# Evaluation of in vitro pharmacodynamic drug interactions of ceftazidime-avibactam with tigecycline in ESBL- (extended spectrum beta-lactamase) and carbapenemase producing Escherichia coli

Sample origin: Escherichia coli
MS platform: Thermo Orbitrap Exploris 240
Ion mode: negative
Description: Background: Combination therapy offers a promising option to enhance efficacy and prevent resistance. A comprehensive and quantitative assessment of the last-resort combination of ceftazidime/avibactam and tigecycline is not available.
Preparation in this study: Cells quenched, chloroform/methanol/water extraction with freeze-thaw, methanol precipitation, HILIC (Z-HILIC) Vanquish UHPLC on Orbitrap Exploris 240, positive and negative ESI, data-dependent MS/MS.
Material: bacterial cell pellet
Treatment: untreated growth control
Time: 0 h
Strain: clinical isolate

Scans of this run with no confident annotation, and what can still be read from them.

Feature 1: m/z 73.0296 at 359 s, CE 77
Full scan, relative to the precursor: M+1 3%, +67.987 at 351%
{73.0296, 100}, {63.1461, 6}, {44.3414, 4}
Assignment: The ion is C3H5O2-. A better scan would help confirm this.

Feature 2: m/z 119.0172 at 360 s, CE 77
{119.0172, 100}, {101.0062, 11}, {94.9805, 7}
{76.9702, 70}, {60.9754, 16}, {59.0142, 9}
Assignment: Ion formula probably C4H7O2S-. Confidence 0.51.

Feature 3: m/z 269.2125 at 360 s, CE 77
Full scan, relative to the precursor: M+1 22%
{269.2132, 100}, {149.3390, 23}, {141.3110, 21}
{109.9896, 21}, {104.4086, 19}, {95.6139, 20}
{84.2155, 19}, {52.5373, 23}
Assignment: Ion formula probably C16H29O3-. A better scan would help confirm this. Some main peaks are unassigned, so the spectrum may be mixed.

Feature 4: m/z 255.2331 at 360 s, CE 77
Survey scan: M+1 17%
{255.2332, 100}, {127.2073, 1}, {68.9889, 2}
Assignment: The ion is C16H31O2-. A better scan would help confirm this.

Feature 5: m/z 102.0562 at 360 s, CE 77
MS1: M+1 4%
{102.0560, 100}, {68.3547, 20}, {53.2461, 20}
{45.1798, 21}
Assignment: The ion is C4H8NO2-. A better scan would help confirm this.

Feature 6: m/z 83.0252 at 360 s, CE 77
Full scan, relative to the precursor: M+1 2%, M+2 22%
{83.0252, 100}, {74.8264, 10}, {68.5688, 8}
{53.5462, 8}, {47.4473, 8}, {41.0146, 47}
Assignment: The ion is C3H3N2O-. A better scan would help confirm this. Confidence 0.98.

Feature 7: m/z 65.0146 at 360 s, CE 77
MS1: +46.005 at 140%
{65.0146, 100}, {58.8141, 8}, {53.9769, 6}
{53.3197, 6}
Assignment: The ion is C3HN2-. A better scan would help confirm this.

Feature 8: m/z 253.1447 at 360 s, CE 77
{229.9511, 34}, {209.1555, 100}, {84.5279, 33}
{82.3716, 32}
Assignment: C14H21O4-; most likely C14H22O4 as [M-H]-. No structure assigned. A better scan would help confirm this. Confidence 0.79. The spectrum may be mixed.
Chance of each structure for C14H22O4 [M-H]-: 32% C=C1C(=O)OC(CCCCCCCC)C1C(=O)O; 4% 4-methyl-2-octyl-5-oxo-2H-furan-3-carboxylic acid, CCCCCCCCC1OC(=O)C(C)=C1C(=O)O; 64% none of these

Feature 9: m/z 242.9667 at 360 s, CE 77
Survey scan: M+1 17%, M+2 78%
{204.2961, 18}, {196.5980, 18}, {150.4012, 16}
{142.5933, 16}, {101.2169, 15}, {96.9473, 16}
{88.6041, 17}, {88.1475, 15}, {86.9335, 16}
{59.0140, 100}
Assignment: Ion formula probably C9H8BrO3-. A better scan would help confirm this. Some main peaks are unassigned, so the spectrum may be mixed.

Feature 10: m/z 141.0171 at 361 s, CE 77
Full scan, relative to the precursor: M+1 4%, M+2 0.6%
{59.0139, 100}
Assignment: Ion formula probably C4H6NaO4-. Another ion of the same compound would help confirm this. Confidence 0.89.

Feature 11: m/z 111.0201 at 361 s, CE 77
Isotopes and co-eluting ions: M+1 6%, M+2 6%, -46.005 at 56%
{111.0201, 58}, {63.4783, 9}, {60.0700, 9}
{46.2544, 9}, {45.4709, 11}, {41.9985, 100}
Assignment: The ion is C4H3N2O2-. A better scan would help confirm this. Confidence 0.98.

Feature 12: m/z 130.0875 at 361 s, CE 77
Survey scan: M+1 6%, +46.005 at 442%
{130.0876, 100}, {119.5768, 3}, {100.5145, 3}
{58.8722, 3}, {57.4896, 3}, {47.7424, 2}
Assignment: The ion is C6H12NO2-. A better scan would help confirm this.

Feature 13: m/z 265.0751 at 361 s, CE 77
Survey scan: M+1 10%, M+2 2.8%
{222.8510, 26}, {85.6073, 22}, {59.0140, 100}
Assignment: Ion formula probably C10H17O6S-. A better scan would help confirm this. Confidence 0.87.

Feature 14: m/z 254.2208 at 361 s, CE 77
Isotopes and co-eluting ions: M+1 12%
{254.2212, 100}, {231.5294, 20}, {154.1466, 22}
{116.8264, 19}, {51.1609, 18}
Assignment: Ion formula probably C16H29O2-. What was isolated is the M+1 isotope of that ion.

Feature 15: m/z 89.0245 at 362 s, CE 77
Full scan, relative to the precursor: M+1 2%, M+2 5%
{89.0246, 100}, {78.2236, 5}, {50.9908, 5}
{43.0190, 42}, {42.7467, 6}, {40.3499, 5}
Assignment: The ion is C3H5O3-. A better scan would help confirm this. Confidence 0.98.

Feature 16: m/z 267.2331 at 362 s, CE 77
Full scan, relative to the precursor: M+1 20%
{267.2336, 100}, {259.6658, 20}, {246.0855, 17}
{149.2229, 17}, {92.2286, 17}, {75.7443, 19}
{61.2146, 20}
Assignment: Ion formula probably C17H31O2-. A better scan would help confirm this. Some main peaks are unassigned, so the spectrum may be mixed.

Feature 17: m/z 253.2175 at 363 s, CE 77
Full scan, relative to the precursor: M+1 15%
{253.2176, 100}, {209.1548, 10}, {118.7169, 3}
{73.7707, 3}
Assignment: C16H29O2-; most likely C16H30O2 as [M-H]-. No structure assigned. A better scan would help confirm this. Confidence 0.74.

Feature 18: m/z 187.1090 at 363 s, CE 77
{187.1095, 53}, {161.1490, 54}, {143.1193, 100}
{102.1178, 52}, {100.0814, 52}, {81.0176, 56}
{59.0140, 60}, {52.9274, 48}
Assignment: C8H15N2O3-; most likely C8H16N2O3 as [M-H]-. No structure assigned. Some main peaks are unassigned, so the spectrum may be mixed. The spectrum may be mixed.

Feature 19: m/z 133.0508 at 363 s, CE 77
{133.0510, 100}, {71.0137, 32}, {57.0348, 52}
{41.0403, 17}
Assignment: C5H9O4-; most likely C5H10O4 as [M-H]-. No structure assigned. Confidence 0.84. The spectrum may be mixed.
Chance of each structure for C5H10O4 [M-H]-: 9% 2-(hydroxymethyl)-3-methoxypropanoic acid, COCC(CO)C(=O)O (in silico); 8% 2,4,4-trihydroxy-3-methylbutanal, CC(C(O)O)C(O)C=O; 5% 2,5-Anhydro-xylitol, OCC1OCC(O)C1O; 78% none of these
